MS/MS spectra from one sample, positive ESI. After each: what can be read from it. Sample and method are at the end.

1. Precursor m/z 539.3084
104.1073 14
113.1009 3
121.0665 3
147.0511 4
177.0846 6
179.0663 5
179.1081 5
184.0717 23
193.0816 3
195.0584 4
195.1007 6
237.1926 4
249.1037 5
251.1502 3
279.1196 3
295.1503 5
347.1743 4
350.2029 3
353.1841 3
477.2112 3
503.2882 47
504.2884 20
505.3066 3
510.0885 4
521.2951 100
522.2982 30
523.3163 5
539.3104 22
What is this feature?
Ion formula probably C31H43N2O6+. RT = 7.7 min.
Fragment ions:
m/z 104.1073 C5H14NO+
m/z 179.0663 C5H11N2O5+
m/z 184.0717 C9H12O4+•
m/z 195.1007 C11H15O3+
m/z 503.2882 C31H39N2O4+ loss of 2 H2O
m/z 521.2951 C31H41N2O5+ loss of H2O
m/z 539.3104 C31H43N2O6+ (precursor)

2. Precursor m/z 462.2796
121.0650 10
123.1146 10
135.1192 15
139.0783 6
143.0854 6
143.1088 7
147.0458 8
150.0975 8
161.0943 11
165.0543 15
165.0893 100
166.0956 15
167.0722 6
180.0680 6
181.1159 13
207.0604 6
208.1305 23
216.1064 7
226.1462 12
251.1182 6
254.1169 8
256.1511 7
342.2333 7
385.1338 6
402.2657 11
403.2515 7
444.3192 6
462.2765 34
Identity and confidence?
Fragments with one fitting formula: 143.0854 C11H11+, 121.0650 C8H9O+. No formula scored well. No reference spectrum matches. RT = 7.7 min

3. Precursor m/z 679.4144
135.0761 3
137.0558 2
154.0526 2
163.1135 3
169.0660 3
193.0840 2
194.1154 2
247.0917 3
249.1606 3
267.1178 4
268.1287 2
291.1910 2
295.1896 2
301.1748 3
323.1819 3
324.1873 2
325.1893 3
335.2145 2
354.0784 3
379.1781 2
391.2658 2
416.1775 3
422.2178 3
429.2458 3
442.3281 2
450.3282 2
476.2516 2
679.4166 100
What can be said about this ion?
[M+Na]+ of C39H60O8; best candidate, uncertain: CC(C)(C)c1cc(CCC(=O)OCC(CO)(CO)COC(=O)CCc2cc(C(C)(C)C)c(O)c(C(C)(C)C)c2)cc(C(C)(C)C)c1O. Class: Benzene and substituted derivatives. Another ion of the same compound would help confirm this. RT = 8.4 min.
Fragment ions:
m/z 137.0558 C6H10NaO2+
m/z 247.0917 C12H16NaO4+
m/z 291.1910 C16H28NaO3+
m/z 295.1896 C17H27O4+
m/z 301.1748 C17H26NaO3+
m/z 391.2658 C20H39O7+
m/z 416.1775 C21H29NaO7+•
m/z 476.2516 C28H37NaO5+•
m/z 679.4166 C39H60NaO8+ (precursor)

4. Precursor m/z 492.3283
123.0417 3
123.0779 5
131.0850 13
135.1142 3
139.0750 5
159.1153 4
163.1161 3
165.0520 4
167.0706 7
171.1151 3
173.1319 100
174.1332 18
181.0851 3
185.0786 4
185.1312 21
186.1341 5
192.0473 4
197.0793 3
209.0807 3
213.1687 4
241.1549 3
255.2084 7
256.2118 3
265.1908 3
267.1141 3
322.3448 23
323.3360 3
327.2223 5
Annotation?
Ion C28H46NO6+, likely [M+NH4]+ of C28H42O6; structure open. RT = 8.3 min.
Chance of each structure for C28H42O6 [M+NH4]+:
CC(=O)OCCOCCOCCOC(=O)C1(C)CCCC2(C)c3ccc(C(C)C)cc3CCC12 (in silico) 0.16
COC(=O)CCOCCOCCOC(=O)C1(C)CCCC2(C)c3ccc(C(C)C)cc3CCC12 (in silico) 0.03
not listed 0.81
Fragment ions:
m/z 131.0850 C10H11+
m/z 139.0750 C8H11O2+
m/z 167.0706 C9H11O3+
m/z 173.1319 C13H17+
m/z 185.1312 C14H17+
m/z 255.2084 C19H27+

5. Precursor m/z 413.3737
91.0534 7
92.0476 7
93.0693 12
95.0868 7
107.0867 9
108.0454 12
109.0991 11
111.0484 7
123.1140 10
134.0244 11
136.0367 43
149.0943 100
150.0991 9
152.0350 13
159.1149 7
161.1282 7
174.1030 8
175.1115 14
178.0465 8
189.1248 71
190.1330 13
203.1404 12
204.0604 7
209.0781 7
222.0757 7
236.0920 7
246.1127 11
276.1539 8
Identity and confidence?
Ion formula probably C29H49O+. This scan alone may not settle the call. Much of the strong signal is not assigned to this ion. RT = 8.3 min

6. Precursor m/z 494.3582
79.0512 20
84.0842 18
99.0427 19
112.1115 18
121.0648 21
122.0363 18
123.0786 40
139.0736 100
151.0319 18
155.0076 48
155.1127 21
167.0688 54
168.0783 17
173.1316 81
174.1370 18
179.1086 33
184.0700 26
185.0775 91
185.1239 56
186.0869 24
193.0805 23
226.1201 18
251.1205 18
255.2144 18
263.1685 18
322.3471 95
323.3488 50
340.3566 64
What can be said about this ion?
Ion formula probably C25H53NO6P+. This spectrum alone may not be enough to confirm it. RT = 8.3 min

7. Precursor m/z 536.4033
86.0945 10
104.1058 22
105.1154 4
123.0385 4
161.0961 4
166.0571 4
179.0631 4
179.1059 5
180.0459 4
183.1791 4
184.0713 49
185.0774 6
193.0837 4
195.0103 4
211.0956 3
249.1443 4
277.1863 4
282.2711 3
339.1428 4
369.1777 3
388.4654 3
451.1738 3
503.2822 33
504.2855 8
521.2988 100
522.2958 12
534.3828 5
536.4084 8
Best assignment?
Ion C28H59NO6P+, likely [M+H]+ of C28H58NO6P; structure open. Much of the strong signal is not assigned to this ion. RT = 7.7 min

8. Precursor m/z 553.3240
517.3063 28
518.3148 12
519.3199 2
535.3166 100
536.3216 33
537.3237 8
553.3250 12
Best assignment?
Neutral losses: H2O to 535.3166, 2 H2O to 517.3063. Tentative formulas, best first: C32H45N2O6+ (76% of fragment height). If C32H45N2O6+: fragments: 535.3166 C32H43N2O5+, 517.3063 C32H41N2O4+. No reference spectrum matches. RT = 8.1 min

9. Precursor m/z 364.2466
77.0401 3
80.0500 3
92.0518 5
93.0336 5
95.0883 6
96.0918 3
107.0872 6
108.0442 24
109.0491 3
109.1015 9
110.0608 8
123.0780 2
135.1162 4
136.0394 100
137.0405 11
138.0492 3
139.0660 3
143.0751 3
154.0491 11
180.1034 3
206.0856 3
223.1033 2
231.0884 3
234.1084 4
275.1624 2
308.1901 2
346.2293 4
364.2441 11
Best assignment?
[M+H]+ of C21H33NO4; probably 2-hydroxy-5-(tetradecanoylamino)benzoic acid, CCCCCCCCCCCCCC(=O)Nc1ccc(O)c(C(=O)O)c1 or a near isomer. RT = 7.9 min.
Chance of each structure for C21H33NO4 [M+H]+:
2-hydroxy-5-(tetradecanoylamino)benzoic acid, CCCCCCCCCCCCCC(=O)Nc1ccc(O)c(C(=O)O)c1 0.73
not listed 0.27
Fragment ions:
m/z 93.0336 C6H5O+
m/z 108.0442 C6H6NO+
m/z 109.1015 C8H13+
m/z 110.0608 C6H8NO+
m/z 136.0394 C7H6NO2+
m/z 154.0491 C7H8NO3+
m/z 364.2441 C21H34NO4+ (precursor)

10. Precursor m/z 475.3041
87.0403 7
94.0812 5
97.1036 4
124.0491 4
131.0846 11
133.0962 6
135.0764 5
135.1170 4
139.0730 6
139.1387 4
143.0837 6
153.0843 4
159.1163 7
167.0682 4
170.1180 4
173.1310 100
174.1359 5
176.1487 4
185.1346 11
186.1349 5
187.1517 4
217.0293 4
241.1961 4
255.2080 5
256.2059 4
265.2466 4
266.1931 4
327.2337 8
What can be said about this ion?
Ion C28H43O6+, likely [M+H]+ of C28H42O6; structure open. RT = 8.2 min.
Chance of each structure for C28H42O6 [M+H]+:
Ambruticin, CCC1OC(C(C)=CC(C)C=CC2C(C)C2C=CC2OC(CC(=O)O)CC(O)C2O)CC=C1C 0.46
C=C1CC23CC1CCC2C1(C)CCC(OC(=O)CC)C(C)(COC(C)=O)C1CC3OC(=O)CC 0.10
C=C1CCC2C3(C)COC(C)(C)OC3CCC2(C)C1CC=C1C(=O)OCC1OC(=O)CCCC 0.05
not listed 0.39
Fragment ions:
m/z 131.0846 C10H11+
m/z 135.1170 C10H15+
m/z 143.0837 C11H11+
m/z 159.1163 C12H15+
m/z 173.1310 C13H17+
m/z 255.2080 C19H27+

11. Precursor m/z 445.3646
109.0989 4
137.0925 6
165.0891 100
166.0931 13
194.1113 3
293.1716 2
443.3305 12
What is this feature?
Ion C29H49O3+, likely [M+H]+ of C29H48O3; structure open. This scan alone may not settle the call. RT = 7.7 min.
Chance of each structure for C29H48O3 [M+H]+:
Cc1c(C)c2c(c(C)c1O)CCC(C)(CCCC(C)CCCC(C)CCCC(C)C=O)O2 (in silico) 0.07
Cc1c(C)c2c(c(C)c1O)CC(=O)C(C)(CCCC(C)CCCC(C)CCCC(C)C)O2 0.04
Cc1c(C)c2c(c(C)c1O)CCC(C)(CCCC(C)CCCC(C)CCCC1(C)CO1)O2 (in silico) 0.03
not listed 0.86
Fragment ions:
m/z 165.0891 C10H13O2+

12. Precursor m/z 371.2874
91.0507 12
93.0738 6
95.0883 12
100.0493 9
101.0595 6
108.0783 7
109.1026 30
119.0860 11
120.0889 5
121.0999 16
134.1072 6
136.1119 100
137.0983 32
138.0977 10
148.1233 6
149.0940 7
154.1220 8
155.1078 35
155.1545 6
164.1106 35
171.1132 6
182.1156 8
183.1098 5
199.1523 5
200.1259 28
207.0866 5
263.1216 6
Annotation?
Ion C20H39N2O4+, likely [M+NH4]+ of C20H35NO4; structure open. This scan alone may not settle the call. RT = 7.8 min.
Fragment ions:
m/z 91.0507 C2H7N2O2+
m/z 101.0595 C5H9O2+
m/z 119.0860 C9H11+
m/z 121.0999 C9H13+
m/z 136.1119 C9H14N+
m/z 154.1220 C9H16NO+
m/z 155.1545 C9H19N2+
m/z 171.1132 C8H15N2O2+
m/z 182.1156 C10H16NO2+
m/z 200.1259 C10H18NO3+

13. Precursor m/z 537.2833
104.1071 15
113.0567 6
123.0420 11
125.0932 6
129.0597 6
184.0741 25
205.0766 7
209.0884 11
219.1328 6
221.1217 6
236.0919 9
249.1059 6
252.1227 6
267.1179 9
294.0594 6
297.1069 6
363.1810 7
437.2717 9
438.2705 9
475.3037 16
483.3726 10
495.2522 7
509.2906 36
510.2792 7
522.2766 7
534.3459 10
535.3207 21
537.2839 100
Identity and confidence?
Neutral losses: CO to 509.2906. Fragments with one fitting formula: 104.1071 C5H14NO+. No formula scored well. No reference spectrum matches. RT = 8.4 min

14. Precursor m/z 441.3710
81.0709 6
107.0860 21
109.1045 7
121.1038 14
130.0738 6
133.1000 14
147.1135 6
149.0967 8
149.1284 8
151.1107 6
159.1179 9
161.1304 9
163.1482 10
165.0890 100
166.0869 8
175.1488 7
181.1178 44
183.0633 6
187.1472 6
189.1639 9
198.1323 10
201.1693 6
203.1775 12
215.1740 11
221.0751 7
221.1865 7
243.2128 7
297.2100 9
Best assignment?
Ion formula probably C30H49O2+. RT = 7.6 min.
Fragment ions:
m/z 107.0860 C8H11+
m/z 133.1000 C10H13+
m/z 149.0967 C10H13O+
m/z 151.1107 C10H15O+
m/z 163.1482 C12H19+
m/z 165.0890 C10H13O2+
m/z 175.1488 C13H19+
m/z 187.1472 C14H19+
m/z 189.1639 C14H21+
m/z 203.1775 C15H23+

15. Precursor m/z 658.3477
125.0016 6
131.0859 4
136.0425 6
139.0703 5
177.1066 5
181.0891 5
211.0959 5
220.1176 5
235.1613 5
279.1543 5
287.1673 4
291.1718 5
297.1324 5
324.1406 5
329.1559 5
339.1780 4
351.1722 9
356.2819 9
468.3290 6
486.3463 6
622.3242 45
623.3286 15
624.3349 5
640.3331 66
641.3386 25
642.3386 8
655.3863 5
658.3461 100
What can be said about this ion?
Neutral losses: 2 H2O to 622.3242. Fragments with one fitting formula: 131.0859 C10H11+. No formula scored well. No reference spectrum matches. RT = 7.6 min

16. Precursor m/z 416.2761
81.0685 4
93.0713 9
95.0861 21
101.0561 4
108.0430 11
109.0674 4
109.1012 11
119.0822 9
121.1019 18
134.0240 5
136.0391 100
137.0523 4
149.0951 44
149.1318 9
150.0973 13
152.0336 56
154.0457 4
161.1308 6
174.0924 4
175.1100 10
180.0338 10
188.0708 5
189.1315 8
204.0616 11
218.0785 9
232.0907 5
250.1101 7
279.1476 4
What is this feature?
Ion C25H38NO4+, likely [M+H]+ of C25H37NO4; structure open. Class: Benzene and substituted derivatives. This scan alone may not settle the call. RT = 8.3 min.
Fragment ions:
m/z 95.0861 C7H11+
m/z 108.0430 C6H6NO+
m/z 109.1012 C8H13+
m/z 121.1019 C9H13+
m/z 134.0240 C7H4NO2+
m/z 136.0391 C7H6NO2+
m/z 149.0951 C10H13O+
m/z 149.1318 C11H17+
m/z 152.0336 C7H6NO3+
m/z 161.1308 C12H17+
m/z 175.1100 C12H15O+
m/z 188.0708 C11H10NO2+

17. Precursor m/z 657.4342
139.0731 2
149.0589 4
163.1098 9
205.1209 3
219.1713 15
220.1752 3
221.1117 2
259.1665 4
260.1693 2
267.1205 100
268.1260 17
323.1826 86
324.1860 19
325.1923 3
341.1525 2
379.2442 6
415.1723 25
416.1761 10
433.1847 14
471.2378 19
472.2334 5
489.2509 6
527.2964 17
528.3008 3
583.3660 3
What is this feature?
[M+H]+ of C39H60O8; best candidate, uncertain: CC(C)(C)c1cc(CCC(=O)OCC(CO)(CO)COC(=O)CCc2cc(C(C)(C)C)c(O)c(C(C)(C)C)c2)cc(C(C)(C)C)c1O. Class: Benzene and substituted derivatives. RT = 8.4 min.
Chance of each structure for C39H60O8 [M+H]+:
CC(C)(C)c1cc(CCC(=O)OCC(CO)(CO)COC(=O)CCc2cc(C(C)(C)C)c(O)c(C(C)(C)C)c2)cc(C(C)(C)C)c1O 0.64
CC(C)(C)c1cc(CCC(=O)OCC(C)(COC(=O)CCc2cc(C(C)(C)C)c(O)c(C(C)(C)C)c2)C(O)O)cc(C(C)(C)C)c1O 0.07
not listed 0.29
Fragment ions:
m/z 149.0589 C9H9O2+
m/z 259.1665 C17H23O2+
m/z 267.1205 C14H19O5+
m/z 323.1826 C18H27O5+
m/z 379.2442 C22H35O5+
m/z 415.1723 C23H27O7+
m/z 433.1847 C23H29O8+
m/z 471.2378 C27H35O7+
m/z 527.2964 C31H43O7+

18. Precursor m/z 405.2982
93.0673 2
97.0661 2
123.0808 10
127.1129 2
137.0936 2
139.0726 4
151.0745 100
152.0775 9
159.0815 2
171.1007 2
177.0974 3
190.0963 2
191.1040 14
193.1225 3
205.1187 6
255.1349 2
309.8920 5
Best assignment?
Tentatively 11'-Carboxy-gamma-chromanol, Cc1c(O)cc2c(c1C)OC(C)(CCCC(C)CCCC(C)CCC(=O)O)CC2 or a related isomer (C25H40O4, [M+H]+). This scan alone may not settle the call. RT = 7.9 min.
Chance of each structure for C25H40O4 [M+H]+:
11'-Carboxy-gamma-chromanol, Cc1c(O)cc2c(c1C)OC(C)(CCCC(C)CCCC(C)CCC(=O)O)CC2 0.62
not listed 0.38
Fragment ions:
m/z 123.0808 C8H11O+
m/z 151.0745 C9H11O2+

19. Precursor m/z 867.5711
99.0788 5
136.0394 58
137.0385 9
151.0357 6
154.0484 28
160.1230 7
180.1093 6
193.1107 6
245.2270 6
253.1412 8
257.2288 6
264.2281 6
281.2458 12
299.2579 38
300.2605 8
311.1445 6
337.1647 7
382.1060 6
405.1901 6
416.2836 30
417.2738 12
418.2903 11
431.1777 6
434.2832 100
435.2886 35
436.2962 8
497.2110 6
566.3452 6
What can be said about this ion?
Ion formula probably C50H79N2O10+. Another ion of the same compound would help confirm this. RT = 7.7 min.
Fragment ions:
m/z 99.0788 C6H11O+
m/z 136.0394 C7H6NO2+
m/z 154.0484 C7H8NO3+
m/z 245.2270 C18H29+
m/z 253.1412 C14H21O4+
m/z 281.2458 C18H33O2+
m/z 299.2579 C18H35O3+
m/z 311.1445 C11H23N2O8+
m/z 337.1647 C18H25O6+
m/z 382.1060 C24H16NO4+
m/z 405.1901 C22H29O7+
m/z 434.2832 C32H36N+
m/z 436.2962 C32H38N+
m/z 497.2110 C23H33N2O10+
m/z 566.3452 C34H48NO6+

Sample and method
Instrument: maXis
Study design: Fecal sample LC-MS/MS data from patients with varying inflammatory bowel disease severity.
Run type: blank
Data set: IBD Severity
Repository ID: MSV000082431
